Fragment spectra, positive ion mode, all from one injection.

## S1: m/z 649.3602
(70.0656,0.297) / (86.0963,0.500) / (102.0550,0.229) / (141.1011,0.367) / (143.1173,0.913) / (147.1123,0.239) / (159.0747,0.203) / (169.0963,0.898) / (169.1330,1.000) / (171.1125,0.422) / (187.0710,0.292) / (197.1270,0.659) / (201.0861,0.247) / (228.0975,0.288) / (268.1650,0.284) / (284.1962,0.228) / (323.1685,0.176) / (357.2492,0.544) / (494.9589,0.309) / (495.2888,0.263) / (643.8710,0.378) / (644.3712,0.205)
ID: By mass alone: 169.1330 C9H17N2O+, 159.0747 C6H11N2O3+, 143.1173 C7H15N2O+, 102.0550 C4H8NO2+, 86.0963 C5H12N+, 70.0656 C4H8N+. Often a marker: 86.0963 (leucine or isoleucine immonium), 70.0656 (proline immonium); isomers are possible. Formula: undetermined. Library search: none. tR 3.6 min.

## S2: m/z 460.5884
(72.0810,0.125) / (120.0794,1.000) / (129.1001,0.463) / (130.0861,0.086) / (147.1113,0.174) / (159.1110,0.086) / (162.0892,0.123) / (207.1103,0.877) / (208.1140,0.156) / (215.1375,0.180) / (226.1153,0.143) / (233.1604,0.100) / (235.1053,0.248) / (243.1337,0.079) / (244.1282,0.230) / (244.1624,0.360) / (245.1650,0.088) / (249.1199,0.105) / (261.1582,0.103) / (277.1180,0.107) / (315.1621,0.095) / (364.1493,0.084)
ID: By mass alone: 147.1113 C6H15N2O2+, 130.0861 C6H12NO2+, 120.0794 C8H10N+, 72.0810 C4H10N+. Often a marker: 120.0794 (phenylalanine immonium); isomers are possible. Formula: undetermined. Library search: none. tR 3.8 min.

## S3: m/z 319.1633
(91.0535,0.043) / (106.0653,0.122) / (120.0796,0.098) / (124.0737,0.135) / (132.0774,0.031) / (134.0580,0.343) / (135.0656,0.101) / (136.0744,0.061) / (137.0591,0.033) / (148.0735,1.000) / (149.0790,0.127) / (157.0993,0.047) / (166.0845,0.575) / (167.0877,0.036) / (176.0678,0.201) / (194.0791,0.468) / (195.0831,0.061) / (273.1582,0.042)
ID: Tentative composition C17H23N2O4+. A better scan would help confirm this. tR 3.9 min.

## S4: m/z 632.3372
(86.0970,0.129) / (129.1008,0.067) C6H13N2O+ / (147.1106,0.053) / (183.1102,0.157) C7H13N5O+• / (200.1397,0.062) / (204.1310,0.089) / (211.1053,0.098) / (212.1007,0.168) / (228.1334,0.112) C10H18N3O3+ / (351.2016,0.146) C17H27N4O4+ / (359.1699,0.172) / (360.1744,0.064) / (466.2253,0.142) C21H32N5O7+ / (518.2255,0.055) / (518.7739,0.214) / (519.2785,0.200) C26H39N4O7+ / (536.2330,1.000) C27H32N6O6+• / (537.2355,0.213) / (538.2414,0.068) / (554.2446,0.427) C27H34N6O7+• / (555.2508,0.096) / (565.3027,0.053)
ID: Tentative composition C30H46N7O8+. The call may need more than this one scan. tR 3.9 min.

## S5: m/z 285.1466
(91.0538,0.041) C7H7+ / (93.0686,0.045) C7H9+ / (103.0530,0.091) C8H7+ / (105.0684,0.073) C8H9+ / (107.0481,1.000) C7H7O+ / (108.0520,0.075) / (121.0630,0.067) / (131.0836,0.055) / (133.0633,0.530) C9H9O+ / (134.0641,0.035) / (135.0770,0.047) / (141.0684,0.032) / (144.0576,0.060) / (145.0618,0.112) / (147.0784,0.351) / (148.0814,0.047) / (149.0941,0.033) / (153.0174,0.061) / (159.0794,0.385) C11H11O+ / (169.0733,0.036) / (173.0946,0.041) C12H13O+
ID: Tentatively Enterodiol, OCC(Cc1cccc(O)c1)C(CO)Cc1cccc(O)c1 (C18H22O4, [M+H-H2O]+). tR 4.0 min.
Possible structures (probability): Enterodiol, OCC(Cc1cccc(O)c1)C(CO)Cc1cccc(O)c1 as [M+H-H2O]+, p=0.65; Oc1cccc(CC2COCC2Cc2cccc(O)c2)c1 as [M+H]+, p=0.21; something else, p=0.14

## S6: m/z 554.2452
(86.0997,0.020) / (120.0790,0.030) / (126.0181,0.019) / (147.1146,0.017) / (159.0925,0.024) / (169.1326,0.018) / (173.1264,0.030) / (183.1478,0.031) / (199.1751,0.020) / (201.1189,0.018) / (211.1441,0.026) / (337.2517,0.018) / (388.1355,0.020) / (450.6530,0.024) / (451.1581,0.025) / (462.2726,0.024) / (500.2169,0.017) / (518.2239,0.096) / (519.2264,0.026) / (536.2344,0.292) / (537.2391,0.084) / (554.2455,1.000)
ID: By mass alone: 126.0181 C5H4NO3+. Candidate ion formulas, none certain: C27H35F3N3O6+ (score 0.11, explains 80%). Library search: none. tR 4.0 min.

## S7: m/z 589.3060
(343.1649,1.000) C19H23N2O4+ / (344.1684,0.193) / (466.2339,0.079) C31H32NO3+ / (467.2408,0.076) / (468.2461,0.023)
ID: Tentatively C=CC1=C(C)C(CC2=NC(=Cc3[nH]c(CC4NC(=O)C(C)=C4CC)c(C)c3CCC(=O)O)C(CCC(=O)O)=C2C)NC1=O (C33H40N4O6, [M+H]+). Likely class: Tetrapyrroles and derivatives. tR 4.1 min.
Possible structures for C33H40N4O6 [M+H]+ (probability): C=CC1=C(C)C(CC2=NC(=Cc3[nH]c(CC4NC(=O)C(C)=C4CC)c(C)c3CCC(=O)O)C(CCC(=O)O)=C2C)NC1=O, p=0.58; something else, p=0.42

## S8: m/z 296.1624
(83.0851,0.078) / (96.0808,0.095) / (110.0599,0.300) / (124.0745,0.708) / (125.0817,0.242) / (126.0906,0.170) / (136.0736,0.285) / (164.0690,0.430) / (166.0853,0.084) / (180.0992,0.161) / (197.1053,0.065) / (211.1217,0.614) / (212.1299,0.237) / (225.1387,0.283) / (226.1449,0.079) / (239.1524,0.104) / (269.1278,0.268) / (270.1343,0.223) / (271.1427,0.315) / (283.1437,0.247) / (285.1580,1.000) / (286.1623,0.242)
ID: By mass alone: 110.0599 C6H8NO+, 96.0808 C6H10N+, 83.0851 C6H11+. Formula: undetermined. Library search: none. tR 4.1 min.

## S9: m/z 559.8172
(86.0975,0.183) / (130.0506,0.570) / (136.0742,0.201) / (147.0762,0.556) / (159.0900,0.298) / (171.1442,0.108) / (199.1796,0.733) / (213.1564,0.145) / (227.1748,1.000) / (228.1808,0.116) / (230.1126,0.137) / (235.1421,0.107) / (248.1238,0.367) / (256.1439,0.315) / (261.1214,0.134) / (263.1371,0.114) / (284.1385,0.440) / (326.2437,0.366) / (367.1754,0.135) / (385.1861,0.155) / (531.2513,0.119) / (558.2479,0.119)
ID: By mass alone: 159.0900 C10H11N2+. Often a marker: 159.0900 (tryptophan immonium); isomers are possible. Formula: undetermined. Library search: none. tR 4.1 min.

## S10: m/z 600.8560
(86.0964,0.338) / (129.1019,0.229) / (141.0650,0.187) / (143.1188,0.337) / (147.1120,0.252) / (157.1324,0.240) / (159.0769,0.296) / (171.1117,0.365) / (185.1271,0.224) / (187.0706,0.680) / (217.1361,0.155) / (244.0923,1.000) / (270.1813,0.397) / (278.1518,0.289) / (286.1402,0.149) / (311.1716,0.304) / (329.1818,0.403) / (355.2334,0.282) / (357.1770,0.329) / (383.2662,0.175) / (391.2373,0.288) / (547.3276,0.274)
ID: By mass alone: 147.1120 C6H15N2O2+, 141.0650 C6H9N2O2+, 129.1019 C6H13N2O+, 86.0964 C5H12N+. Often a marker: 86.0964 (leucine or isoleucine immonium); isomers are possible. Formula: undetermined. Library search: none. tR 4.4 min.

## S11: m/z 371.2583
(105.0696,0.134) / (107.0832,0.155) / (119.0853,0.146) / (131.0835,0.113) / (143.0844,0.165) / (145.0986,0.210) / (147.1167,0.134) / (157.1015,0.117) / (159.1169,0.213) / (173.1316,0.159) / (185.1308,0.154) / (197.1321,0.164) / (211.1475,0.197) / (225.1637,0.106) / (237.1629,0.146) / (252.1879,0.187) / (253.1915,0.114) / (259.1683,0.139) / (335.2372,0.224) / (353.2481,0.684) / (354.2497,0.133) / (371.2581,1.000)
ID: Ion formula C24H35O3+; adduct and structure open. A better scan would help confirm this. tR 4.5 min.

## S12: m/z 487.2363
(133.1022,0.023) / (145.0997,0.054) C11H13+ / (157.0991,0.032) / (159.1134,0.025) / (173.1296,0.023) / (197.1362,0.029) / (209.1311,0.036) / (225.1609,0.023) / (227.1403,0.025) / (245.1537,0.053) / (253.1928,0.031) / (259.1701,0.052) C14H27O2S+ / (283.2032,0.034) / (317.2225,0.025) / (335.2349,0.121) / (336.2409,0.033) / (353.2474,0.400) C21H37O2S+ / (354.2502,0.109) / (355.2553,0.025) / (371.2582,1.000) C21H39O3S+ / (372.2602,0.283) / (373.2622,0.036)
ID: Tentative composition C24H39O8S+. Likely class: Steroids and steroid derivatives. A better scan would help confirm this. tR 4.5 min.
Possible structures for C24H38O8S [M+H]+ (probability): CC(CCC(=O)O)C1CCC2C3C(OS(=O)(=O)O)CC4CC(=O)CCC4(C)C3CC(O)C12C, p=0.25; something else, p=0.75

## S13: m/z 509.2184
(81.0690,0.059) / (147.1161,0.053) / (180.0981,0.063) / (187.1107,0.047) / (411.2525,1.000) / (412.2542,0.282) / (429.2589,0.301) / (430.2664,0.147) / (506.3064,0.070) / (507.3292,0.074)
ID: Ion C24H38NaO8S+, likely [M+Na]+ of C24H38O8S; structure open. tR 4.5 min.

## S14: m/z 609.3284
(124.0749,0.045) C7H10NO+ / (164.0710,0.036) / (180.1012,1.000) C10H14NO2+ / (181.1042,0.105) / (182.0811,0.084) C9H12NO3+ / (287.1378,0.050) C16H19N2O3+ / (303.1697,0.312) C17H23N2O3+ / (304.1738,0.073) / (305.1850,0.020) / (317.1504,0.034) / (484.2445,0.119) C31H34NO4+ / (485.2475,0.039)
ID: Ion C33H45N4O7+, likely [M+H]+ of C33H44N4O7; structure open. Likely class: Tetrapyrroles and derivatives. tR 4.5 min.
Possible structures for C33H44N4O7 [M+H]+ (probability): CCC1=C(C)C(Cc2[nH]c(Cc3[nH]c(CC4NC(=O)C(C)=C4CCO)c(C)c3CCC(=O)O)c(CCC(=O)O)c2C)NC1=O, p=0.30; CC=C1C(=O)NC(Cc2[nH]c(Cc3[nH]c(=CC4NC(=O)C(C)C4CC)c(=CO)c3CCC(=O)O)c(CCC(=O)O)c2C)C1C, p=0.04; CCC1C(=O)NC(Cc2[nH]c(Cc3[nH]c(C=C4NC(=O)C(C)C4CC)c(C)c3CCC(=O)O)c(CCC(=O)O)c2C)C1=CO, p=0.04; something else, p=0.62

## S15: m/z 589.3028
(299.1398,0.090) / (333.1856,0.050) / (343.1667,0.070) C24H23O2+ / (346.1922,0.147) C24H26O2+• / (348.2075,0.203) C24H28O2+• / (349.2126,0.051) / (390.1821,0.055) / (392.1970,0.112) / (404.1971,0.053) / (405.2054,0.061) C26H29O4+ / (406.2124,0.180) / (421.2373,0.192) / (447.2166,0.087) / (462.2036,0.182) C31H28NO3+ / (463.2098,0.165) C28H31O6+ / (464.2186,1.000) C31H30NO3+ / (465.2252,0.802) C28H33O6+ / (466.1557,0.050) / (466.2318,0.396) C26H32N3O5+ / (467.2364,0.123) / (587.2891,0.054) / (589.3024,0.286) C33H41N4O6+ precursor
ID: Ion C33H41N4O6+, likely [M+H]+ of C33H40N4O6; structure open. tR 4.6 min.
Possible structures for C33H40N4O6 [M+H]+ (probability): CC=C1C(=CC2=NC(=Cc3[nH]c(CC4NC(=O)C(CC)=C4C)c(C)c3CCC(=O)O)C(CCC(=O)O)=C2C)NC(=O)C1C (in silico), p=0.13; something else, p=0.87

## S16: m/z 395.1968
(124.0745,0.023) / (212.1067,0.057) C14H14NO+ / (226.1221,0.064) C15H16NO+ / (254.1163,0.047) C16H16NO2+ / (271.1190,0.232) C16H17NO3+• / (272.1272,1.000) C16H18NO3+ / (273.1307,0.122)
ID: Tentative composition C23H27N2O4+. A better scan would help confirm this. tR 4.7 min.

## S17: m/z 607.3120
(148.0747,0.421) C9H10NO+ / (149.0778,0.088) / (150.0912,0.143) C9H12NO+ / (166.0850,1.000) C9H12NO2+ / (167.0890,0.159) / (168.1011,0.401) C9H14NO2+ / (180.1014,0.146) C10H14NO2+ / (273.1580,0.259) C16H21N2O2+ / (274.1614,0.052) / (275.1750,0.175) C16H23N2O2+ / (291.1689,0.326) C16H23N2O3+ / (292.1725,0.047) / (293.1849,0.255) C16H25N2O3+ / (294.1920,0.043) / (299.1376,0.055) C17H19N2O3+ / (300.1354,0.055) C21H18NO+ / (303.1722,0.095) C22H23O+ / (305.1489,0.050) C16H21N2O4+ / (341.1427,0.047) C14H21N4O6+ / (359.1615,0.054) C24H23O3+ / (482.2295,0.045) C31H32NO4+ / (484.2465,0.058) C31H34NO4+
ID: Tentative composition C33H43N4O7+. Likely class: Tetrapyrroles and derivatives. tR 4.8 min.

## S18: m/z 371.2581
(105.0694,0.173) C8H9+ / (107.0847,0.215) C8H11+ / (109.0998,0.151) C8H13+ / (119.0854,0.182) C9H11+ / (121.1007,0.173) C9H13+ / (131.0845,0.178) C10H11+ / (133.1005,0.373) C10H13+ / (135.1164,0.342) C10H15+ / (145.1002,0.246) C11H13+ / (147.1160,0.473) C11H15+ / (149.1314,0.181) C11H17+ / (159.1155,0.653) C12H15+ / (161.1312,0.432) C12H17+ / (173.1313,0.293) C13H17+ / (177.1271,0.176) C12H17O+ / (185.1321,0.196) C14H17+ / (187.1470,0.150) C14H19+ / (199.1469,0.261) C15H19+ / (213.1624,0.220) C16H21+ / (215.1789,0.145) C16H23+ / (337.2535,0.187) / (355.2629,1.000)
ID: Ion formula C24H35O3+; adduct and structure open. Likely class: Steroids and steroid derivatives. tR 4.9 min.

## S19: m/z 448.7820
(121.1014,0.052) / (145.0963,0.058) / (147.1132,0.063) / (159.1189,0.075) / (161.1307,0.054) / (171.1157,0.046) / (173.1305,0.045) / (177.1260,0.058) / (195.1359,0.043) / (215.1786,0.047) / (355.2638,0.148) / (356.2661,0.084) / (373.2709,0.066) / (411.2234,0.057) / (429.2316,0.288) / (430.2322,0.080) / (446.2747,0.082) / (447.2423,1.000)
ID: By mass alone: 161.1307 C12H17+, 145.0963 C6H13N2O2+, 121.1014 C9H13+. Formula: undetermined. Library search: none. tR 5.0 min.

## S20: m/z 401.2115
(116.0139,0.055) / (121.1011,0.059) C9H13+ / (139.0096,0.053) / (145.0598,0.219) C5H9N2O3+ / (154.0326,0.053) / (155.1421,0.058) C10H19O+ / (161.1310,0.075) C12H17+ / (206.1903,0.058) C14H24N+ / (220.1703,0.059) / (220.2081,0.055) / (222.1838,1.000) C14H24NO+ / (223.1877,0.166) / (239.1455,0.160) C14H23OS+ / (246.1823,0.099) C16H24NO+ / (262.1802,0.205) / (263.1797,0.073) / (280.1712,0.442) C16H26NOS+ / (281.1720,0.098) / (298.1886,0.055) / (308.1650,0.321) C17H26NO2S+ loss of C2H7NO3 / (309.1721,0.055) C14H29O5S+ loss of C5H4N2 / (399.3140,0.054)
ID: Ion C19H33N2O5S+, likely [M+H]+ of C19H32N2O5S; structure open. A better scan would help confirm this. tR 5.0 min.

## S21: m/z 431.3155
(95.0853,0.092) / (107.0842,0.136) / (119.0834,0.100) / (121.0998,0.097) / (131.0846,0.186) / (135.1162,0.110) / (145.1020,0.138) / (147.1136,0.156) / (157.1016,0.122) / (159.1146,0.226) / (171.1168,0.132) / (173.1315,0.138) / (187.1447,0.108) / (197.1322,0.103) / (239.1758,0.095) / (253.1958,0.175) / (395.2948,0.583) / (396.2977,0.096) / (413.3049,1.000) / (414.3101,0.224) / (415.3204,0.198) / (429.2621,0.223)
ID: Ion formula C27H43O4+; adduct and structure open. tR 5.2 min.

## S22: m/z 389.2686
(105.0696,0.096) C8H9+ / (107.0858,0.105) C8H11+ / (119.0848,0.135) C9H11+ / (121.1001,0.146) C9H13+ / (133.1003,0.192) C10H13+ / (135.1148,0.104) / (145.1006,0.182) C11H13+ / (147.1156,0.471) C11H15+ / (159.1162,0.184) C12H15+ / (161.1319,0.377) C12H17+ / (175.1472,0.098) C13H19+ / (199.1467,0.129) C15H19+ / (207.1369,0.236) C13H19O2+ / (213.1625,0.280) C16H21+ / (231.1735,0.154) C16H23O+ / (245.1526,0.086) C16H21O2+ / (247.1687,0.186) C16H23O2+ / (261.1843,0.163) C17H25O2+ / (337.2520,0.088) / (355.2627,1.000) / (356.2658,0.153) / (373.2727,0.169)
ID: Ion formula C24H37O4+; adduct and structure open. Likely class: Steroids and steroid derivatives. tR 5.2 min.

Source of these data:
Organism: Mus musculus
Instrument: impact
Sample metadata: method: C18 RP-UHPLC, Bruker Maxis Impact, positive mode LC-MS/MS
